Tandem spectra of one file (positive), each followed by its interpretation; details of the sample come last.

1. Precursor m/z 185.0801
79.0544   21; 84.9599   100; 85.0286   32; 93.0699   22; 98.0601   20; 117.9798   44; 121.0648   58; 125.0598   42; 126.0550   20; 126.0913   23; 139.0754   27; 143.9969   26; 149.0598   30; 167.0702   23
Losses from the precursor: 2 H2O to 149.0598, CH2O2 to 139.0754, C2H4O2 to 125.0598, CH2O2 + H2O to 121.0648. Fragment formulas: 125.0598 C7H9O2+, 121.0648 C8H9O+, 85.0286 C4H5O2+. Likely formula C9H12O4 ([M+H]+, ion C9H13O4+). (p = 0.78). RT = 0.7 min

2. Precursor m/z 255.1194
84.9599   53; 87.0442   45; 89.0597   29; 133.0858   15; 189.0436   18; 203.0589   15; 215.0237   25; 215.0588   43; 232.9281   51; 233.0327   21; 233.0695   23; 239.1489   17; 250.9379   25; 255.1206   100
Ion formula probably C11H20NaO5+. A better scan would help confirm this. Some main peaks are unassigned, so the spectrum may be mixed. RT = 0.7 min

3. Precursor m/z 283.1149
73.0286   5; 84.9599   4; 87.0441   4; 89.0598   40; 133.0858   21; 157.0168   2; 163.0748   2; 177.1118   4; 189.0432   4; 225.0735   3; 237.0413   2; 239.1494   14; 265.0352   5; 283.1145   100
Likely formula C12H20O6 ([M+Na]+, ion C12H20NaO6+). A better scan would help confirm this. (p = 0.89). RT = 0.7 min

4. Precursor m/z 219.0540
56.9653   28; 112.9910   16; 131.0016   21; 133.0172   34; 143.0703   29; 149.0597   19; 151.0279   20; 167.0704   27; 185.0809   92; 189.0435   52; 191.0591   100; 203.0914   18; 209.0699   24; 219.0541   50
Probably not a sample metabolite as such: calcium adduct ion, CaC7H15O5+. A better scan would help confirm this. (p = 0.95). RT = 0.7 min

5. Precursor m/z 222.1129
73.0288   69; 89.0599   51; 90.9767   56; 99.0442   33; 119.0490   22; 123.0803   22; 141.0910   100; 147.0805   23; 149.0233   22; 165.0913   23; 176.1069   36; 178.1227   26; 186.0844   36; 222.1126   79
Losses from the precursor: CO2 to 178.1227, CH2O2 to 176.1069, C2H5NO2 to 147.0805. Fragment formulas: 176.1069 C11H14NO+, 141.0910 C8H13O2+, 99.0442 C5H7O2+, 73.0288 C3H5O2+. Likely formula C12H15NO3 ([M+H]+, ion C12H16NO3+). (p = 0.75). RT = 0.7 min

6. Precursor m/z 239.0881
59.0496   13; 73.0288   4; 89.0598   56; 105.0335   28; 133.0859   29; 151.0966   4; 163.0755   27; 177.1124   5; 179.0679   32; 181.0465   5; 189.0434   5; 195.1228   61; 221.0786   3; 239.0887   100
Losses from the precursor: C2H4O2 to 179.0679. Ion formula probably C10H16NaO5+. A better scan would help confirm this. (p = 0.63). RT = 0.7 min

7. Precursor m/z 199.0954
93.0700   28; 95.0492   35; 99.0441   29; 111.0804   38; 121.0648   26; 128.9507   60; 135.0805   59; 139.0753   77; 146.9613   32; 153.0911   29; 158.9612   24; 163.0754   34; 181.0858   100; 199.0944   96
Losses from the precursor: H2O to 181.0858, 2 H2O to 163.0754, C2H4O2 to 139.0753, CH2O2 + H2O to 135.0805. Low-mass fragments fit 93.0700 C7H9+. RT = 0.7 min

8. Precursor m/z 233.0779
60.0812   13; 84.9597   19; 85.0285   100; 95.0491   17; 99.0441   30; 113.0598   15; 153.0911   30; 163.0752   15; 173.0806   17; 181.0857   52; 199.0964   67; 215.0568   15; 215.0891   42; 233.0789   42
Ion formula probably C11H14NaO4+. The call may need more than this one scan. (p = 0.74). RT = 0.7 min

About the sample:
Species: Homo sapiens
Acquired on: Q Exactive
Material: oral cavity swab
Method: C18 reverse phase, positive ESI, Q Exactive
Extract: ethanol-water (9:1)
Time: day 8
